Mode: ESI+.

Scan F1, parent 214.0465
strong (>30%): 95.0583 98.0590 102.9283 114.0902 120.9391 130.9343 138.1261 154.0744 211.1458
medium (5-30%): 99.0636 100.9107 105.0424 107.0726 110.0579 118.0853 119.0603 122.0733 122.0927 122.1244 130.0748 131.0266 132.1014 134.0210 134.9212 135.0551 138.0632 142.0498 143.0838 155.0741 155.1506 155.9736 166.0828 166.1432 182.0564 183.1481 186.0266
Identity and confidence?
Ion formula C10H9NNaO3+; adduct and structure open. Another ion of the same compound would help confirm this. Much of the strong signal is not assigned to this ion. RT 117 s.

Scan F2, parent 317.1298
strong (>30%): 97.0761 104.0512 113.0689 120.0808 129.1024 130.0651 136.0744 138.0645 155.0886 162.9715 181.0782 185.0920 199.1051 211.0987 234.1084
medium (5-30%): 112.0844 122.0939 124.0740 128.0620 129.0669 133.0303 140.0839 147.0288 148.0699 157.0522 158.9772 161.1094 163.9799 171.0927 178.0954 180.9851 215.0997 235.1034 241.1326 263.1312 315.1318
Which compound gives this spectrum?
Fragments with one fitting formula: 97.0761 C5H9N2+. RT 204 s.

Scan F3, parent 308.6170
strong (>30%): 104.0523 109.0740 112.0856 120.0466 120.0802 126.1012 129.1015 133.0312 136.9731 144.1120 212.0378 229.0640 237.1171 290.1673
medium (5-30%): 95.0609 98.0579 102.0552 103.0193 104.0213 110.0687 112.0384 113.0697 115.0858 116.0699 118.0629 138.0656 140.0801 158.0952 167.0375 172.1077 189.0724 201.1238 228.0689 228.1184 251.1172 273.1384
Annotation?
Fragments with one fitting formula: 102.0552 C4H8NO2+, 95.0609 C5H7N2+. RT 205 s.

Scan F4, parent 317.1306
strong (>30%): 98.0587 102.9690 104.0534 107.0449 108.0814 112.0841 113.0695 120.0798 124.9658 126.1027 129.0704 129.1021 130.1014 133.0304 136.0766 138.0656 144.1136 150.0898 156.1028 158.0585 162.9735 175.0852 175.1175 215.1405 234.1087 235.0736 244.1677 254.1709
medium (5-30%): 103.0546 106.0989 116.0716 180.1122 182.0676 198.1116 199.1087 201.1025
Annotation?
Fragments with one fitting formula: 156.1028 C8H14NO2+, 116.0716 C5H10NO2+, 108.0814 C7H10N+. RT 206 s.

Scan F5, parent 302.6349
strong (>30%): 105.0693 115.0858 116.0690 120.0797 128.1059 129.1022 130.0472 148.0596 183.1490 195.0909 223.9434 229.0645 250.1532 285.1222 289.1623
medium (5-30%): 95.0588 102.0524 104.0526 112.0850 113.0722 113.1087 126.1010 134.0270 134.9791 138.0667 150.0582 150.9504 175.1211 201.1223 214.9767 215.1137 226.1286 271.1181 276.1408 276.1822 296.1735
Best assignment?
Not annotated. RT 209 s.

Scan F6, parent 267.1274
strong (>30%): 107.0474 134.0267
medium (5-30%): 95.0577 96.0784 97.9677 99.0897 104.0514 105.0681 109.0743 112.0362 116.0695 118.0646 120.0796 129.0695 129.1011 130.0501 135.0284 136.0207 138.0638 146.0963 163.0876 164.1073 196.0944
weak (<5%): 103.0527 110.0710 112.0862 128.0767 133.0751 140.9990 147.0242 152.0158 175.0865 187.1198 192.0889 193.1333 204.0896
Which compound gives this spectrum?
Fragments with one fitting formula: 116.0695 C5H10NO2+, 99.0897 C5H11N2+. RT 215 s.

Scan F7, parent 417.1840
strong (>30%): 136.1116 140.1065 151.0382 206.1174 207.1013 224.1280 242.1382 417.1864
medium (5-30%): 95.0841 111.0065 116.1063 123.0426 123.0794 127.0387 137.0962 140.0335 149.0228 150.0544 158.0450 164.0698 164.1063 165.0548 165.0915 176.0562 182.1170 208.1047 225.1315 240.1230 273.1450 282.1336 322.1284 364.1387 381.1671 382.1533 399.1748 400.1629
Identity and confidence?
Ion formula probably C18H29N2O9+. RT 216 s.
Peak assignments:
m/z 417.1864 C18H29N2O9+ precursor
m/z 399.1748 C18H27N2O8+ loss of H2O
m/z 381.1671 C18H25N2O7+ loss of 2 H2O
m/z 364.1387 C18H22NO7+ loss of 2 H2O + NH3
m/z 322.1284 C16H20NO6+ loss of C2H9NO3
m/z 282.1336 C14H20NO5+
m/z 242.1382 C12H20NO4+
m/z 240.1230 C12H18NO4+
m/z 224.1280 C12H18NO3+
m/z 207.1013 C12H15O3+
m/z 206.1174 C12H16NO2+
m/z 182.1170 C10H16NO2+
m/z 165.0915 C10H13O2+
m/z 165.0548 C9H9O3+
m/z 164.1063 C10H14NO+
m/z 164.0698 C9H10NO2+
m/z 158.0450 C6H8NO4+
m/z 151.0382 C8H7O3+
m/z 150.0544 C8H8NO2+
m/z 149.0228 C8H5O3+
m/z 140.1065 C8H14NO+
m/z 140.0335 C6H6NO3+
m/z 137.0962 C9H13O+
m/z 136.1116 C9H14N+
m/z 127.0387 C6H7O3+
m/z 123.0794 C8H11O+
m/z 123.0426 C7H7O2+
m/z 116.1063 C6H14NO+
m/z 111.0065 C5H3O3+
m/z 95.0841 C7H11+

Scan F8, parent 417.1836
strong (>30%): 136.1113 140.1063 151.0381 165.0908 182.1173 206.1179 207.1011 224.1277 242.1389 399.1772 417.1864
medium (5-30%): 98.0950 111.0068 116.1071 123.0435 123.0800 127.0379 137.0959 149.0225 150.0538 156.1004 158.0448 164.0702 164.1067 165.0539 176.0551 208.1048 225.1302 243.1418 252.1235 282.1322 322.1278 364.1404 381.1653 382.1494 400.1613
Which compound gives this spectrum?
Ion formula probably C18H29N2O9+. RT 217 s.
Peak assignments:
m/z 417.1864 C18H29N2O9+ precursor
m/z 400.1613 C18H26NO9+ loss of NH3
m/z 399.1772 C18H27N2O8+ loss of H2O
m/z 382.1494 C18H24NO8+ loss of H2O + NH3
m/z 381.1653 C18H25N2O7+ loss of 2 H2O
m/z 364.1404 C18H22NO7+ loss of 2 H2O + NH3
m/z 322.1278 C16H20NO6+ loss of C2H9NO3
m/z 282.1322 C14H20NO5+
m/z 252.1235 C13H18NO4+
m/z 242.1389 C12H20NO4+
m/z 224.1277 C12H18NO3+
m/z 207.1011 C12H15O3+
m/z 206.1179 C12H16NO2+
m/z 182.1173 C10H16NO2+
m/z 176.0551 C6H10NO5+
m/z 165.0908 C10H13O2+
m/z 165.0539 C9H9O3+
m/z 164.1067 C10H14NO+
m/z 164.0702 C9H10NO2+
m/z 158.0448 C6H8NO4+
m/z 156.1004 C8H14NO2+
m/z 151.0381 C8H7O3+
m/z 150.0538 C8H8NO2+
m/z 149.0225 C8H5O3+
m/z 140.1063 C8H14NO+
m/z 137.0959 C9H13O+
m/z 136.1113 C9H14N+
m/z 127.0379 C6H7O3+
m/z 123.0800 C8H11O+
m/z 123.0435 C7H7O2+
m/z 116.1071 C6H14NO+
m/z 111.0068 C5H3O3+
m/z 98.0950 C6H12N+

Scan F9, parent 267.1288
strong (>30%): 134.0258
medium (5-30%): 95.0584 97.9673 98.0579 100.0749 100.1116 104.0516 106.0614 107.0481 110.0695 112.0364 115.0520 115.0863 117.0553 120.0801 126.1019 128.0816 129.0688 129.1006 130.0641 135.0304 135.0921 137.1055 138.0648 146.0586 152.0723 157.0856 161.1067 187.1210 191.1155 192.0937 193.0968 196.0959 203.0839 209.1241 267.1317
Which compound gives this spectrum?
Fragments with one fitting formula: 115.0863 C5H11N2O+, 100.1116 C6H14N+. RT 218 s.

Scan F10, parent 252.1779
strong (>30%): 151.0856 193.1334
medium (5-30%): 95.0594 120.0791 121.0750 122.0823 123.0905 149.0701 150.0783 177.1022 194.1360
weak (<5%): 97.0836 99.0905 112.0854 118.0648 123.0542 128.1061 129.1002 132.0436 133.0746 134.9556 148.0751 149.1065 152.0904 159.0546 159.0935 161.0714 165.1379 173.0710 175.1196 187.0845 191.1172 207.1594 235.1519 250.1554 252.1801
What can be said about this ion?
Not annotated. RT 223 s.

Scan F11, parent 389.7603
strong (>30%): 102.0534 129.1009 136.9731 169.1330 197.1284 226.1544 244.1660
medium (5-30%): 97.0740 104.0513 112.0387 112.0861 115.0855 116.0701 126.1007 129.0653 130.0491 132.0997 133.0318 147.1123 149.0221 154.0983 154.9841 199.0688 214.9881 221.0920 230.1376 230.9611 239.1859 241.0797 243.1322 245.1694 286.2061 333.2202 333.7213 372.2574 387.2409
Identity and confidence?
Fragments with one fitting formula: 116.0701 C5H10NO2+, 115.0855 C5H11N2O+, 102.0534 C4H8NO2+. RT 224 s.

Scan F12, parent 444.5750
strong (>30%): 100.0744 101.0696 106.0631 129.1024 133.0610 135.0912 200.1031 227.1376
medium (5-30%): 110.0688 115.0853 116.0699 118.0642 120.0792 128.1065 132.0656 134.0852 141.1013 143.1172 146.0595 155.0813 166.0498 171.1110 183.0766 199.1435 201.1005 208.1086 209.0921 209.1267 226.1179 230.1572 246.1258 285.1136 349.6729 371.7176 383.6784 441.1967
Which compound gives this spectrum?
Fragments with one fitting formula: 116.0699 C5H10NO2+, 115.0853 C5H11N2O+, 101.0696 C4H9N2O+. RT 225 s.

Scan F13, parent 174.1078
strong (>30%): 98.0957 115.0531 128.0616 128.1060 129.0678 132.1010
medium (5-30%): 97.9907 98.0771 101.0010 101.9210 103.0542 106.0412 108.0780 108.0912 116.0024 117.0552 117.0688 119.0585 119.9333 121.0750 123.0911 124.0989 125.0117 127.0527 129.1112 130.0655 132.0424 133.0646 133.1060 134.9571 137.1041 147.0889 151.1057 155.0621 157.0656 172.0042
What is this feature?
Unknown. RT 232 s.

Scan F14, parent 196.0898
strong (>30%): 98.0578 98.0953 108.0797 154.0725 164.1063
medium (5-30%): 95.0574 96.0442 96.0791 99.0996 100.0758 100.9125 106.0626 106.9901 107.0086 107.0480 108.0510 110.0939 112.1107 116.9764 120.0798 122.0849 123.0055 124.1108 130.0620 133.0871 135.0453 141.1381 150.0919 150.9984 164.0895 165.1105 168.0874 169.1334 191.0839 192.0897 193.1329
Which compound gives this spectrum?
Unknown. RT 237 s.

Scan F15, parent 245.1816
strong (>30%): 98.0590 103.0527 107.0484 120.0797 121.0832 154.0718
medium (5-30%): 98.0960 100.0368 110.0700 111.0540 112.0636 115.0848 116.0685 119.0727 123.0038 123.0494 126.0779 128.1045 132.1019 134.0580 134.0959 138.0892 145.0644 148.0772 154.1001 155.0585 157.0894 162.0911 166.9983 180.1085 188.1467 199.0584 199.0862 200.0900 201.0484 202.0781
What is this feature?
Fragments with one fitting formula: 116.0685 C5H10NO2+, 115.0848 C5H11N2O+, 98.0960 C6H12N+. RT 242 s.

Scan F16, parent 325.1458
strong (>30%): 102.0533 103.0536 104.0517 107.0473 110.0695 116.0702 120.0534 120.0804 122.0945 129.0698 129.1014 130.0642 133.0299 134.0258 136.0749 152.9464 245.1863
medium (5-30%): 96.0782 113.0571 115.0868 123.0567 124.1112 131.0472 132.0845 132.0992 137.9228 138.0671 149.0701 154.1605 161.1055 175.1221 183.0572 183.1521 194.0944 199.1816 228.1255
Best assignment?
Fragments with one fitting formula: 116.0702 C5H10NO2+, 115.0868 C5H11N2O+, 102.0533 C4H8NO2+. RT 244 s.

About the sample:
Sample origin: Photorhabdus or Xenorhabdus
MS platform: impact
Preparation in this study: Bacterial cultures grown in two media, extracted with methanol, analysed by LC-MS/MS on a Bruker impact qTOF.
Material: bacterial culture extract
Method: Bruker impact qTOF LC-MS/MS
Extract: methanol
Study: PhotoXeno Thai screen
